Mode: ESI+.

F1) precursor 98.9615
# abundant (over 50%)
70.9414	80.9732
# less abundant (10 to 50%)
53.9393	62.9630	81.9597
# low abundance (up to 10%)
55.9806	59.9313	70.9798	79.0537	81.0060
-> Reads as inorganic or metal-containing ion.

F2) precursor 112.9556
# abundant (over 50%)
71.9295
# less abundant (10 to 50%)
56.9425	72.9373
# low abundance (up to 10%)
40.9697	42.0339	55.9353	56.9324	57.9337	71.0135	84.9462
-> Reads as inorganic or metal-containing ion.

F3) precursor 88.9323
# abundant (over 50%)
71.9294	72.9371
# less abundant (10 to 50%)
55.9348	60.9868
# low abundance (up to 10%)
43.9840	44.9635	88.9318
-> Reads as inorganic or metal-containing ion.

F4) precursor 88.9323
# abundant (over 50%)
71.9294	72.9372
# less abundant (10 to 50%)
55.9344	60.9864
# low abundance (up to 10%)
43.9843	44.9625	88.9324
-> Reads as inorganic or metal-containing ion.

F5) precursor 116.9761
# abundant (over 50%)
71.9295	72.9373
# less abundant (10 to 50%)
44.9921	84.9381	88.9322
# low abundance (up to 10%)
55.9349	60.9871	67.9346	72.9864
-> Reads as inorganic or metal-containing ion.

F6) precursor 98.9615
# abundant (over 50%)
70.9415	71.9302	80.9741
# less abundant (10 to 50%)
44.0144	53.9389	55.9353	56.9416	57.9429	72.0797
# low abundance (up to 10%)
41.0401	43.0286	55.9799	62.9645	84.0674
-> Reads as inorganic or metal-containing ion.

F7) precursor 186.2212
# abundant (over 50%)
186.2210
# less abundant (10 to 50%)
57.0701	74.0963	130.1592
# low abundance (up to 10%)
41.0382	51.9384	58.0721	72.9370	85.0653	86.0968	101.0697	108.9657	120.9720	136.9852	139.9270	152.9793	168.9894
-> Ion formula probably C12H28N+. The call may need more than this one scan.

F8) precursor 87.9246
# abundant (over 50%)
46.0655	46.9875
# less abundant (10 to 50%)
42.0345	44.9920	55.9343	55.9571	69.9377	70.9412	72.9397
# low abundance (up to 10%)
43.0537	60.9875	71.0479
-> Not annotated.

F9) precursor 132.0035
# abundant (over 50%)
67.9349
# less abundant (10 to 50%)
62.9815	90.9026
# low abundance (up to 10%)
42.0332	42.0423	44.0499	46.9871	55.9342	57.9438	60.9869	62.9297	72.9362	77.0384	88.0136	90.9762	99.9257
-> Reads as inorganic or metal-containing ion.

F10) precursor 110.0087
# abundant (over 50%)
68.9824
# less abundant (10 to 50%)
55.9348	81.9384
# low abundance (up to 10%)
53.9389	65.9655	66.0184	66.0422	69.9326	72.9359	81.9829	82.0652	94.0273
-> Reads as inorganic or metal-containing ion.

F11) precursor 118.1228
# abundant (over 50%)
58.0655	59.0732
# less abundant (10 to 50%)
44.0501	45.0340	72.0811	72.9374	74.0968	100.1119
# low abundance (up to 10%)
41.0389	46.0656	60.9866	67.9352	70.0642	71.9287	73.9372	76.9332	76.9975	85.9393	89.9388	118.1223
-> Fragment formulas: 100.1119 C6H14N+, 72.0811 C4H10N+, 58.0655 C3H8N+, 44.0501 C2H6N+. Likely N,N-Diethylethanolamine, CCN(CC)CCO (C6H15NO, [M+H]+).
Candidates for C6H15NO [M+H]+, with the chance of each: N,N-Diethylethanolamine, CCN(CC)CCO 0.80; something else 0.20

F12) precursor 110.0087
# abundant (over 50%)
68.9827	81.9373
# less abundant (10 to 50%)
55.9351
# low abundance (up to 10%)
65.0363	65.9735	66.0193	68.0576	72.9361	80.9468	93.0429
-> Reads as inorganic or metal-containing ion.

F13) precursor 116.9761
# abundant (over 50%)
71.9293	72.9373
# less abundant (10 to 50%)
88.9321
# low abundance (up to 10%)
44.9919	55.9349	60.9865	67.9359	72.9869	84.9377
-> Reads as inorganic or metal-containing ion.

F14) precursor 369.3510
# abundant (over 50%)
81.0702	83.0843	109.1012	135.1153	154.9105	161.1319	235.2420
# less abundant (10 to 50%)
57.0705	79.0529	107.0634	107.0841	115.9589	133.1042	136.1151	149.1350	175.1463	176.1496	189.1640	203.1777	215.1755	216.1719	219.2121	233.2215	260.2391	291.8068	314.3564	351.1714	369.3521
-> Low-mass fragments fit 161.1319 C12H17+, 109.1012 C8H13+, 81.0702 C6H9+, 57.0705 C4H9+.

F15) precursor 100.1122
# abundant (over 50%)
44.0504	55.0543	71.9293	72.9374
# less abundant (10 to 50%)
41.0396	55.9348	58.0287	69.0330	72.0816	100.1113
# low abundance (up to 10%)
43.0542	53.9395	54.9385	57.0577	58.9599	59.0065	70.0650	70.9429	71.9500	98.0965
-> C6H14N+; most likely C6H13N as [M+H]+. No structure assigned.

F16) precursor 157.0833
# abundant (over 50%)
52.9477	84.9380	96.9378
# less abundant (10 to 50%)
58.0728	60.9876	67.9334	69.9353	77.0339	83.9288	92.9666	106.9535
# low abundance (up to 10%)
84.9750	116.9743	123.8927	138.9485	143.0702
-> Reads as inorganic or metal-containing ion.

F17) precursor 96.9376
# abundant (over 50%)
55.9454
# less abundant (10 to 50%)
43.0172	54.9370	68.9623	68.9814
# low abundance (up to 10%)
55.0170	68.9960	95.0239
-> Reads as inorganic or metal-containing ion.

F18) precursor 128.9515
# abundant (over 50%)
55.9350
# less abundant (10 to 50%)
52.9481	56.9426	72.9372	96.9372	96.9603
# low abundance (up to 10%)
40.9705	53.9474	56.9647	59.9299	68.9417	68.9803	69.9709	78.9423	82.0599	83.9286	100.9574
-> Reads as inorganic or metal-containing ion.

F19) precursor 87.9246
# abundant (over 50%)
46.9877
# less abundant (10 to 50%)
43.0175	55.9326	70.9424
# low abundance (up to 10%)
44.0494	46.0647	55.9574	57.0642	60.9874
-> Reads as inorganic or metal-containing ion.

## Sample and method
Organism or sample type: Homo sapiens
MS platform: 6545 Q-TOF LC/MS
Data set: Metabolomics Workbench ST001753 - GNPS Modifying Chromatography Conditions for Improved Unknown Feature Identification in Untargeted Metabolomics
